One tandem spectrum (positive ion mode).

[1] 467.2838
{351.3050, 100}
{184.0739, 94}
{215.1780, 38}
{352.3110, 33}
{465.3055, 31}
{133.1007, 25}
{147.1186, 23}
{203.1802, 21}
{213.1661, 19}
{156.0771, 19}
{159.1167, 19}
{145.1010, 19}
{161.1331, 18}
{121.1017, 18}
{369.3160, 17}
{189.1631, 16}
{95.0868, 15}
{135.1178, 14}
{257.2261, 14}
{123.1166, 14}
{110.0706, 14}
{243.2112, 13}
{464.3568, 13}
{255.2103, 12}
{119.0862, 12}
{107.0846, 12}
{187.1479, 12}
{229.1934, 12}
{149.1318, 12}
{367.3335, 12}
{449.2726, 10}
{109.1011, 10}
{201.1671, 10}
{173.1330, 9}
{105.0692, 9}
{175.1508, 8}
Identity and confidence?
Losses from the precursor: H2O to 449.2726. Small ions: 173.1330 C13H17+, 161.1331 C12H17+, 159.1167 C12H15+, 156.0771 C6H10N3O2+, 145.1010 C11H13+, 135.1178 C10H15+, 123.1166 C9H15+, 121.1017 C9H13+, 119.0862 C9H11+, 109.1011 C8H13+. tR 5.9 min.

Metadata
Species: Kyphosus
Acquired on: maXis
Method: polar C18, ESI positive, DDA, maXis HD
Material: gut digesta
Extract: 50% MeOH/H2O
Gut section: midgut
Project: Fishgut Samples from Kona June 2019
Repository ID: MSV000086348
